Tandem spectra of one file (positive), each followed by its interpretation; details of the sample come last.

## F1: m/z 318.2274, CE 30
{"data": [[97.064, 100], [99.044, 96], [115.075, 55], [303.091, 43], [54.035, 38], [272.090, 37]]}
Tentative composition C16H32NO5+. The spectrum may be mixed. Observed at 506 s.
Peak assignments: 115.075 C6H11O2+ | 99.044 C5H7O2+ | 97.064 C6H9O+

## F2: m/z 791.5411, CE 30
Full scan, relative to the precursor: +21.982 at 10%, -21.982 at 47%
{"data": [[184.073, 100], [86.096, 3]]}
Tentatively CCC=CCC=CCC=CCCCCCCCC(=O)OCC(COP(=O)(O)OCCN(C)C)OC(=O)CCCC=CCC=CCC=CCC=CCCCCC or a related isomer (C45H76NO8P, [M+H]+). What was isolated is the M+1 isotope of that ion. Observed at 506 s.

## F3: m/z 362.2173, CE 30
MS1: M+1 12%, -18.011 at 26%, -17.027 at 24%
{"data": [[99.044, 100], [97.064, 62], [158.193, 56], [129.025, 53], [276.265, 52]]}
Composition C17H32NO7+; not identified further. This scan alone may not settle the call. Observed at 506 s.
Structure candidates for C17H28O7 [M+NH4]+, most likely first: [6-oxo-6-(2-prop-2-enoyloxyethoxy)hexyl] 6-hydroxyhexanoate, C=CC(=O)OCCOC(=O)CCCCCOC(=O)CCCCCO: 0.23 | something else: 0.77
Peak assignments: 99.044 C5H7O2+ | 97.064 C6H9O+

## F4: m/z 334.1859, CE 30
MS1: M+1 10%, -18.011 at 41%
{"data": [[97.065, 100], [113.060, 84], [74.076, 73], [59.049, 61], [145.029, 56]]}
Tentative composition C15H28NO7+. This scan alone may not settle the call. Observed at 506 s.
Peak assignments: 145.029 C9H5O2+ | 113.060 C6H9O2+ | 97.065 C6H9O+ | 59.049 C3H7O+

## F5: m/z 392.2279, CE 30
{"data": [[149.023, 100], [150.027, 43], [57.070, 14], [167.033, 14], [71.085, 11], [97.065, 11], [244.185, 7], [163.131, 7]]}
Tentative composition C18H34NO8+. This ion alone may not settle the call. The spectrum may be mixed. Observed at 506 s.
Peak assignments: 167.033 C8H7O4+ | 149.023 C8H5O3+ | 97.065 C6H9O+ | 71.085 C5H11+ | 57.070 C4H9+

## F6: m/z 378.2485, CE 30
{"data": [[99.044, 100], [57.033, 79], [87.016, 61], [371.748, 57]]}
Tentative composition C18H36NO7+. The spectrum may be mixed. Observed at 507 s.
Peak assignments: 99.044 C5H7O2+ | 57.033 C3H5O+

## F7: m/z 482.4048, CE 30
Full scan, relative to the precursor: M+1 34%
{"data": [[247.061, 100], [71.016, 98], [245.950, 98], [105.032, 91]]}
Composition C25H56NO7+; not identified further. This scan alone may not settle the call. Much of the strong signal is not assigned to this ion. Observed at 507 s.

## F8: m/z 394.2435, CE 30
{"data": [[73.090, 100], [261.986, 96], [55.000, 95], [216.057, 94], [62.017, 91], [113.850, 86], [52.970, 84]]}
Tentative composition C18H36NO8+. This ion alone may not settle the call. Much of the strong signal is not assigned to this ion. The spectrum may be mixed. Observed at 507 s.

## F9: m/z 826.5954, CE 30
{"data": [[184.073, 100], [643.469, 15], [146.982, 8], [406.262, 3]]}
Likely formula C46H84NO9P ([M+H]+, ion C46H85NO9P+). Likely class: Glycerophospholipids. The spectrum may be mixed. Observed at 507 s.
Peak assignments: 643.469 C36H68O7P+ | 184.073 C5H15NO4P+

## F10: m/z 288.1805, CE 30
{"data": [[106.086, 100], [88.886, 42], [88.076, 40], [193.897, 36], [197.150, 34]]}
Tentative composition C14H26NO5+. The spectrum may be mixed. Observed at 507 s.
Peak assignments: 106.086 C4H12NO2+ | 88.076 C4H10NO+

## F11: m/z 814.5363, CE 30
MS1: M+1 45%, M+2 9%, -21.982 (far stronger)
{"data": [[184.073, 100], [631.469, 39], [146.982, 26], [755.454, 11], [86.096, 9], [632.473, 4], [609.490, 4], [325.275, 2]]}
Tentative composition C45H78NNaO8P+. Likely class: Glycerophospholipids. Observed at 508 s.
Peak assignments: 146.982 C2H5NaO4P+ | 86.096 C5H12N+

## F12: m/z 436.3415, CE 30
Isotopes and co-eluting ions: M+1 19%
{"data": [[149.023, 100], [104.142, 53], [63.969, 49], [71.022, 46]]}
Composition C26H46NO4+; not identified further. This scan alone may not settle the call. Much of the strong signal is not assigned to this ion. Observed at 508 s.

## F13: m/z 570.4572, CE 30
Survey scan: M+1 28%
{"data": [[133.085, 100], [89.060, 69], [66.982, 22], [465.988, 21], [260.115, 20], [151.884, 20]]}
Tentative composition C29H64NO9+. Observed at 508 s.
Peak assignments: 133.085 C6H13O3+ | 89.060 C4H9O2+

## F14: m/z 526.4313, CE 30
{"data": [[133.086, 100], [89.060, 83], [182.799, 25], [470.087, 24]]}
Likely formula C27H56O8 ([M+NH4]+, ion C27H60NO8+). Observed at 508 s.

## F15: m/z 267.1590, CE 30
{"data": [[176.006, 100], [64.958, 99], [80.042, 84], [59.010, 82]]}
Tentative composition C15H23O4+. This scan alone may not settle the call. Much of the strong signal is not assigned to this ion. Observed at 509 s.

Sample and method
Mass spectrometer: Thermo Orbitrap ID-X Tribrid
Sample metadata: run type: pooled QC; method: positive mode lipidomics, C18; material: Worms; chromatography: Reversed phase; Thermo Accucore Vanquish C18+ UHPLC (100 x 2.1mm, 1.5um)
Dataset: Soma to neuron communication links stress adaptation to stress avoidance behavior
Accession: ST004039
